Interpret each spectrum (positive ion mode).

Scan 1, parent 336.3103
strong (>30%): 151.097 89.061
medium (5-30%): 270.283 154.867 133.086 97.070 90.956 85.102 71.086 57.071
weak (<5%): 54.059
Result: Fragments with one fitting formula: 89.061 C4H9O2+, 85.102 C6H13+, 71.086 C5H11+, 57.071 C4H9+. Retention 69 s.

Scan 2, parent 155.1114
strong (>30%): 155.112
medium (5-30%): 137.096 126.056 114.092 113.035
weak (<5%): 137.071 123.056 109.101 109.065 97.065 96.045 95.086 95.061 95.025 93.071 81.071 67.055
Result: No confident match or formula. Retention 101 s.

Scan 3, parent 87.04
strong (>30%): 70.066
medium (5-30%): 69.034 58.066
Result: Unassigned. Retention 135 s.

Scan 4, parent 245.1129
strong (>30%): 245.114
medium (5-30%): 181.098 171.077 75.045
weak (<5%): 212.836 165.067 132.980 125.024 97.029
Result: Fragments with one fitting formula: 171.077 C7H11N2O3+, 125.024 C6H5O3+, 97.029 C5H5O2+, 75.045 C3H7O2+. Retention 154 s.

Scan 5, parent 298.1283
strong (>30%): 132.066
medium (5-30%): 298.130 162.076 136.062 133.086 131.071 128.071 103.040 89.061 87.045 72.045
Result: Fragments with one fitting formula: 132.066 C5H10NO3+, 103.040 C4H7O3+, 89.061 C4H9O2+, 87.045 C4H7O2+, 72.045 C3H6NO+. Retention 154 s.

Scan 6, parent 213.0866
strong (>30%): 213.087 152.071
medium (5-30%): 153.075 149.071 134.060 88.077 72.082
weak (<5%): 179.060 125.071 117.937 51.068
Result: Fragments with one fitting formula: 88.077 C4H10NO+, 72.082 C4H10N+. Retention 169 s.

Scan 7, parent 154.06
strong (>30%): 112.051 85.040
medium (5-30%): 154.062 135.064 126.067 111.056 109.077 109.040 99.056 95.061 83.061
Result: Fragments with one fitting formula: 111.056 C5H7N2O+, 109.040 C5H5N2O+, 99.056 C4H7N2O+, 85.040 C3H5N2O+, 83.061 C4H7N2+. Retention 182 s.

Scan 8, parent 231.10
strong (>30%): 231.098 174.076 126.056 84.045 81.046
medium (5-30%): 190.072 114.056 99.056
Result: Fragments with one fitting formula: 114.056 C5H8NO2+, 99.056 C4H7N2O+, 84.045 C4H6NO+, 81.046 C4H5N2+. Retention 183 s.

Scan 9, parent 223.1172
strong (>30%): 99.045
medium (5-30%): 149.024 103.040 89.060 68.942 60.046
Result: Fragments with one fitting formula: 103.040 C4H7O3+, 89.060 C4H9O2+, 60.046 C2H6NO+. Retention 255 s.

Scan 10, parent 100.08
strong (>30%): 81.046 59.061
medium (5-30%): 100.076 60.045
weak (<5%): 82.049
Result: Unknown. Retention 275 s.

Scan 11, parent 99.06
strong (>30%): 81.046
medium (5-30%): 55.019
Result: Unknown. Retention 278 s.

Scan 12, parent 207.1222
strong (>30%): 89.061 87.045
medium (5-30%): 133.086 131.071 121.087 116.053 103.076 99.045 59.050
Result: Fragments with one fitting formula: 121.087 C5H13O3+, 103.076 C5H11O2+, 89.061 C4H9O2+, 87.045 C4H7O2+, 59.050 C3H7O+. Retention 299 s.

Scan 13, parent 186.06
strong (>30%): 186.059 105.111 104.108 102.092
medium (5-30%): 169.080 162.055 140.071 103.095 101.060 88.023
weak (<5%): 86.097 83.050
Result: Fragments with one fitting formula: 101.060 C5H9O2+. Retention 324 s.

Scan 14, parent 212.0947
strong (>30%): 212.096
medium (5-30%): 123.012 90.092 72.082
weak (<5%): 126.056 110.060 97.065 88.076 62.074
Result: Fragments with one fitting formula: 90.092 C4H12NO+, 88.076 C4H10NO+, 72.082 C4H10N+. Retention 344 s.

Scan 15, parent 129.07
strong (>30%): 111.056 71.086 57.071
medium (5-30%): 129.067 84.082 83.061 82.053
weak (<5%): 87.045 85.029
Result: No confident match or formula. Retention 375 s.

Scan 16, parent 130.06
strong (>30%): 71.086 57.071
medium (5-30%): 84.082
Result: No confident match or formula. Retention 380 s.

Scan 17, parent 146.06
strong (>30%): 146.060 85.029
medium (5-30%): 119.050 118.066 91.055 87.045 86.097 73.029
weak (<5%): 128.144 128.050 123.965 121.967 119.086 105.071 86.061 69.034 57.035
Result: Fragments with one fitting formula: 118.066 C8H8N+, 91.055 C7H7+, 87.045 C4H7O2+, 85.029 C4H5O2+, 73.029 C3H5O2+, 69.034 C4H5O+, 57.035 C3H5O+. Retention 381 s.

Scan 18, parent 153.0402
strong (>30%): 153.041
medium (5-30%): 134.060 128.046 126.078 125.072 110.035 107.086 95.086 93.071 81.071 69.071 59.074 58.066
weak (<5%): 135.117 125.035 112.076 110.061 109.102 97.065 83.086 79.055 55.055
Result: Fragments with one fitting formula: 125.035 C5H5N2O2+. Retention 383 s.

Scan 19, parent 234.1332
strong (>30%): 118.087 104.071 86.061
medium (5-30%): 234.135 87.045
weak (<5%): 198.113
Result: Fragments with one fitting formula: 118.087 C5H12NO2+, 104.071 C4H10NO2+, 87.045 C4H7O2+, 86.061 C4H8NO+. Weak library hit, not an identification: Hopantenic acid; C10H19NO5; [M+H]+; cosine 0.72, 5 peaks. Retention 412 s.

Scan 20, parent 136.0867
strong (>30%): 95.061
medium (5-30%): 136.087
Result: Fragments with one fitting formula: 95.061 C5H7N2+. Retention 415 s.

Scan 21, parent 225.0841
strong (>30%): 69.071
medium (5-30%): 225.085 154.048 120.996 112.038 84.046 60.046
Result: Fragments with one fitting formula: 84.046 C4H6NO+, 69.071 C5H9+, 60.046 C2H6NO+. Retention 421 s.

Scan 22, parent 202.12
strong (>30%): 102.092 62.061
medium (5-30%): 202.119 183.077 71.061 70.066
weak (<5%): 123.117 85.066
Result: Fragments with one fitting formula: 71.061 C3H7N2+, 70.066 C4H8N+, 62.061 C2H8NO+. Retention 441 s.

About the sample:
Organism or sample type: Caulobacter_sp
Acquired on: Q Exactive
Preparation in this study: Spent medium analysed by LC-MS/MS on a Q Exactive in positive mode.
Strain: URHA0033
Material: spent medium
Treatment: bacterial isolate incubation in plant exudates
Method: Q Exactive, positive mode, LC-MS/MS
Project: Avena isolates exudates uptake
